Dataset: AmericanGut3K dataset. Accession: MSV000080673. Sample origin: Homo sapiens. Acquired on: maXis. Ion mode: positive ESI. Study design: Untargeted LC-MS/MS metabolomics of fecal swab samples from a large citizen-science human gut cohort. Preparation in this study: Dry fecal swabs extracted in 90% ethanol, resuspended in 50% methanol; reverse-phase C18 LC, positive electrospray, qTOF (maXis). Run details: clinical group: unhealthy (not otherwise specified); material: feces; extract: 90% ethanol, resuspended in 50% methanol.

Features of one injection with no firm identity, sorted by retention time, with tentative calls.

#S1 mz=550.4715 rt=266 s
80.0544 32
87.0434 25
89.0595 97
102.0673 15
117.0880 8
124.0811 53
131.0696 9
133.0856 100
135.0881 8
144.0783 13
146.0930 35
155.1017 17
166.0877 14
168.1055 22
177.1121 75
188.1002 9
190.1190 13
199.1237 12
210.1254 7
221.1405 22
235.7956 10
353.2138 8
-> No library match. No confident formula. Fragments with one fitting formula: 89.0595 C4H9O2+, 87.0434 C4H7O2+. Commonly read as 89.0595 (polyethylene glycol unit), though other structures fit.

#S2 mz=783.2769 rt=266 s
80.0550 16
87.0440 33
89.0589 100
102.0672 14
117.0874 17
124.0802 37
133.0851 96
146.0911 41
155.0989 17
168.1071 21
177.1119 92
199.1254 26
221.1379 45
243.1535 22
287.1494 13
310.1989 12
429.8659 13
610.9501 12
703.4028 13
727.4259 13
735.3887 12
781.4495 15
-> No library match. No confident formula. Fragments with one fitting formula: 146.0911 C5H12N3O2+, 89.0589 C4H9O2+, 87.0440 C4H7O2+. Commonly read as 89.0589 (polyethylene glycol unit), though other structures fit.

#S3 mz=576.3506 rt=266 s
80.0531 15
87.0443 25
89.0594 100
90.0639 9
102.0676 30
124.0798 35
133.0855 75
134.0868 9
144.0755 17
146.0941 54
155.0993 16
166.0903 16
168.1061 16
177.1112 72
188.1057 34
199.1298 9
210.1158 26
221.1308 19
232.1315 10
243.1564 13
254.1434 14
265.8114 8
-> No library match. No confident formula. Fragments with one fitting formula: 144.0755 C5H10N3O2+, 89.0594 C4H9O2+, 87.0443 C4H7O2+. Commonly read as 89.0594 (polyethylene glycol unit), though other structures fit.

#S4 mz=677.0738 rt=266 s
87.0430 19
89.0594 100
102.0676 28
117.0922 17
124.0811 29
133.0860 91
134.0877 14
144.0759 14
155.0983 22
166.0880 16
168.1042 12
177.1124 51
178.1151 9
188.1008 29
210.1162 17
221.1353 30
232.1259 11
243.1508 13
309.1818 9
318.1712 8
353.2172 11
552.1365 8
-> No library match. No confident formula. Fragments with one fitting formula: 144.0759 C5H10N3O2+, 133.0860 C6H13O3+, 89.0594 C4H9O2+, 87.0430 C4H7O2+. Commonly read as 133.0860 (polyethylene glycol unit), 89.0594 (polyethylene glycol unit), though other structures fit.

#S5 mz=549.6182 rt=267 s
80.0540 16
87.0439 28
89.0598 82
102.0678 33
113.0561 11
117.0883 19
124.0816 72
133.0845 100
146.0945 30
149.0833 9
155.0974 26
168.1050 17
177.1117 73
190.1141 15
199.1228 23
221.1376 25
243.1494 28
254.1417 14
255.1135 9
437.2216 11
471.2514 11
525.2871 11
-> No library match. No confident formula. Fragments with one fitting formula: 89.0598 C4H9O2+, 87.0439 C4H7O2+. Commonly read as 89.0598 (polyethylene glycol unit), though other structures fit.

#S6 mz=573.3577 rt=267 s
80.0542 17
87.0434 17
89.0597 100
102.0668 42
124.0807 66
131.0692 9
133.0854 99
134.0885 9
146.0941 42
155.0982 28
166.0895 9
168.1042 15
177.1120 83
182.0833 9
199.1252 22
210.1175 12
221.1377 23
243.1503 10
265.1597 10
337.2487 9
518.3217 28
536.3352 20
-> Best ion formula, uncertain: C33H50NO7+. The selected precursor is its M+1 isotope peak.

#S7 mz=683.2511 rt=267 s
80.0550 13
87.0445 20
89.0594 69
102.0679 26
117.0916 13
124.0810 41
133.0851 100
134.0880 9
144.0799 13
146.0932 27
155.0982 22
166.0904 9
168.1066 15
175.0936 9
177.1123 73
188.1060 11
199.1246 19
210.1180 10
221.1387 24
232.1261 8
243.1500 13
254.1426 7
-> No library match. No confident formula. Fragments with one fitting formula: 144.0799 C10H10N+, 117.0916 C6H13O2+, 89.0594 C4H9O2+, 87.0445 C4H7O2+. Commonly read as 89.0594 (polyethylene glycol unit), though other structures fit.

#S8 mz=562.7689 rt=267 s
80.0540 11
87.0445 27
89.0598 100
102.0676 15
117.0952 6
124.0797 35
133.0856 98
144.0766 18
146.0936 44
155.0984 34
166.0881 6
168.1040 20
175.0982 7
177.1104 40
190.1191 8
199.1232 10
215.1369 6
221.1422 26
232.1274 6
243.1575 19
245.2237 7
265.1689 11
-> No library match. No confident formula. Fragments with one fitting formula: 133.0856 C6H13O3+, 89.0598 C4H9O2+, 87.0445 C4H7O2+. Commonly read as 133.0856 (polyethylene glycol unit), 89.0598 (polyethylene glycol unit), though other structures fit.

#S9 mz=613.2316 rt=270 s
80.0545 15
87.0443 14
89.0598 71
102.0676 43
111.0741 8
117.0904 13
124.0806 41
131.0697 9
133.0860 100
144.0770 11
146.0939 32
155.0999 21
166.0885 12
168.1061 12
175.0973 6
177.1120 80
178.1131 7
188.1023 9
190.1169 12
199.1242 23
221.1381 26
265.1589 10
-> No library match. No confident formula. Fragments with one fitting formula: 133.0860 C6H13O3+, 89.0598 C4H9O2+, 87.0443 C4H7O2+. Commonly read as 133.0860 (polyethylene glycol unit), 89.0598 (polyethylene glycol unit), though other structures fit.

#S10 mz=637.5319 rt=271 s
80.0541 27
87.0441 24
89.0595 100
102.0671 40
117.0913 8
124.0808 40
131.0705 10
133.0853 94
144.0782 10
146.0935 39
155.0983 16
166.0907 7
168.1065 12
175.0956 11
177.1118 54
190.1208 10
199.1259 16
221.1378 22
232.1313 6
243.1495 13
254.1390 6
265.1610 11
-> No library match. No confident formula. Fragments with one fitting formula: 131.0705 C6H11O3+, 117.0913 C6H13O2+, 89.0595 C4H9O2+, 87.0441 C4H7O2+. Commonly read as 89.0595 (polyethylene glycol unit), though other structures fit.

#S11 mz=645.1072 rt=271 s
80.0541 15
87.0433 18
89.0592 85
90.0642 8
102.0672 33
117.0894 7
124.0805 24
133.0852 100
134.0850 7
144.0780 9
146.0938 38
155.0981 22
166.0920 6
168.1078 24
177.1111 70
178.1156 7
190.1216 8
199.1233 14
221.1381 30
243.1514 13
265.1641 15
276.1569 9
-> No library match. No confident formula. Fragments with one fitting formula: 89.0592 C4H9O2+, 87.0433 C4H7O2+. Commonly read as 89.0592 (polyethylene glycol unit), though other structures fit.

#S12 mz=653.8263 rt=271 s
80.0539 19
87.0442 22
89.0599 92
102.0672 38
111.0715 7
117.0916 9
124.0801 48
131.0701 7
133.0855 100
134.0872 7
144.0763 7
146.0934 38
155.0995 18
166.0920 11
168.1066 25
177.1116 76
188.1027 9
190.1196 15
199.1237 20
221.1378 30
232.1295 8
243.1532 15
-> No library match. No confident formula. Fragments with one fitting formula: 131.0701 C6H11O3+, 117.0916 C6H13O2+, 89.0599 C4H9O2+, 87.0442 C4H7O2+. Commonly read as 89.0599 (polyethylene glycol unit), though other structures fit.

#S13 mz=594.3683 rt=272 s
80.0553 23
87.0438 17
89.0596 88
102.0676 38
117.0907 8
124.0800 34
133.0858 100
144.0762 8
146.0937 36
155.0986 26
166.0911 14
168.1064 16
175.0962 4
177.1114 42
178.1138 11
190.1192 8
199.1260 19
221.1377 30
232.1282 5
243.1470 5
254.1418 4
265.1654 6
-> Best ion formula, uncertain: C25H56NO14+.
Possible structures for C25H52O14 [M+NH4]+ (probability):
- OCCOCCOCCOCCOCCOCCOCOCCOCCOCCOCCOCCOCCO (in silico), p=0.11
- not listed, p=0.89
Peak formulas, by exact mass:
- 87.0438 C4H7O2+
- 89.0596 C4H9O2+
- 117.0907 C6H13O2+
- 133.0858 C6H13O3+
- 175.0962 C8H15O4+
- 221.1377 C10H21O5+

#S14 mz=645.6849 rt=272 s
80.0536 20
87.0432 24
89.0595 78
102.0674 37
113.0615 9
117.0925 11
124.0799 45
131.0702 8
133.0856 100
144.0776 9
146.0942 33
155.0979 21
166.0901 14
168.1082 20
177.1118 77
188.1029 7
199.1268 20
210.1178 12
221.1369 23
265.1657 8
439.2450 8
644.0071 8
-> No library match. No confident formula. Fragments with one fitting formula: 131.0702 C6H11O3+, 89.0595 C4H9O2+, 87.0432 C4H7O2+. Commonly read as 89.0595 (polyethylene glycol unit), though other structures fit.

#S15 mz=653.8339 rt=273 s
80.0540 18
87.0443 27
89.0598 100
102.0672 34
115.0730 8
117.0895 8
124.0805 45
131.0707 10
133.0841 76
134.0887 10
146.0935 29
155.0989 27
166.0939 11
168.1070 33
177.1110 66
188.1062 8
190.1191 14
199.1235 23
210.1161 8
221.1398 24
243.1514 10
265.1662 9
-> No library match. No confident formula. Fragments with one fitting formula: 131.0707 C6H11O3+, 89.0598 C4H9O2+, 87.0443 C4H7O2+. Commonly read as 89.0598 (polyethylene glycol unit), though other structures fit.

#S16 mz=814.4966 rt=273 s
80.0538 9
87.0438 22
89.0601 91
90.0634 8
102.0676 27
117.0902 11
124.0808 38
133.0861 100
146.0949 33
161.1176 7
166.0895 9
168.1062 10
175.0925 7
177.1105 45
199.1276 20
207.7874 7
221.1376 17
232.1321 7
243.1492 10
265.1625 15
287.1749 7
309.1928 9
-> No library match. No confident formula. Fragments with one fitting formula: 161.1176 C8H17O3+, 133.0861 C6H13O3+, 89.0601 C4H9O2+, 87.0438 C4H7O2+. Commonly read as 133.0861 (polyethylene glycol unit), 89.0601 (polyethylene glycol unit), though other structures fit.

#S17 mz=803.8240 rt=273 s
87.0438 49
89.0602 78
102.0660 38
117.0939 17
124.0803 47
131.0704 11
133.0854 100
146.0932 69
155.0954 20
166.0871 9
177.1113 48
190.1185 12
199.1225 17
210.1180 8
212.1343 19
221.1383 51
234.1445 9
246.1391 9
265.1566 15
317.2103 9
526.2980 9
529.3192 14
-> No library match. No confident formula. Fragments with one fitting formula: 131.0704 C6H11O3+, 89.0602 C4H9O2+, 87.0438 C4H7O2+. Commonly read as 89.0602 (polyethylene glycol unit), though other structures fit.

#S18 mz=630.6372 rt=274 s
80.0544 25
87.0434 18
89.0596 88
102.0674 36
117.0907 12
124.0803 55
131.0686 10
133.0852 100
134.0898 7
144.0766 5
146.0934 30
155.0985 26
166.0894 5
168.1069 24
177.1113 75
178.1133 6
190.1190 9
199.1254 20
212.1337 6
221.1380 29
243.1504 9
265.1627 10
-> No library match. No confident formula. Fragments with one fitting formula: 89.0596 C4H9O2+, 87.0434 C4H7O2+. Commonly read as 89.0596 (polyethylene glycol unit), though other structures fit.

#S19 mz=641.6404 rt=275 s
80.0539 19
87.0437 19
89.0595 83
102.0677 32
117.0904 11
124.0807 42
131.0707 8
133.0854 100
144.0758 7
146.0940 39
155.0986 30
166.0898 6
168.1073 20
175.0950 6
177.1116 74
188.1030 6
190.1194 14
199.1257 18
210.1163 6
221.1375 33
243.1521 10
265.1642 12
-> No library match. No confident formula. Fragments with one fitting formula: 144.0758 C5H10N3O2+, 131.0707 C6H11O3+, 89.0595 C4H9O2+, 87.0437 C4H7O2+. Commonly read as 89.0595 (polyethylene glycol unit), though other structures fit.

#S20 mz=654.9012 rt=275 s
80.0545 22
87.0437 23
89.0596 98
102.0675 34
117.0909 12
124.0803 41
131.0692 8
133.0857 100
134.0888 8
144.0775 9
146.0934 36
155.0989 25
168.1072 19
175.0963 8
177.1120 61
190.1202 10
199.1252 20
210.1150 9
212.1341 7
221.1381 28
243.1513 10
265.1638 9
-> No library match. No confident formula. Fragments with one fitting formula: 133.0857 C6H13O3+, 117.0909 C6H13O2+, 89.0596 C4H9O2+, 87.0437 C4H7O2+. Commonly read as 133.0857 (polyethylene glycol unit), 89.0596 (polyethylene glycol unit), though other structures fit.

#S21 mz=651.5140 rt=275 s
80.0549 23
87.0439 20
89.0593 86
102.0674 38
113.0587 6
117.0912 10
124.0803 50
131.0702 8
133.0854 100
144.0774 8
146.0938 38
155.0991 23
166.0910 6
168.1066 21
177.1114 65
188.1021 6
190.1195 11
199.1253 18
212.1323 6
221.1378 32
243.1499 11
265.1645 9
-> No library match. No confident formula. Fragments with one fitting formula: 131.0702 C6H11O3+, 117.0912 C6H13O2+, 89.0593 C4H9O2+, 87.0439 C4H7O2+. Commonly read as 89.0593 (polyethylene glycol unit), though other structures fit.

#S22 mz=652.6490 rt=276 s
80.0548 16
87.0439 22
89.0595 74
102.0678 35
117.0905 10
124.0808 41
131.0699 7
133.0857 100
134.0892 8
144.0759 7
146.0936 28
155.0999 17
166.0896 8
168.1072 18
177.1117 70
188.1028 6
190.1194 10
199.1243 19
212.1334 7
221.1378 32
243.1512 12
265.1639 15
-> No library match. No confident formula. Fragments with one fitting formula: 144.0759 C5H10N3O2+, 133.0857 C6H13O3+, 89.0595 C4H9O2+, 87.0439 C4H7O2+. Commonly read as 133.0857 (polyethylene glycol unit), 89.0595 (polyethylene glycol unit), though other structures fit.
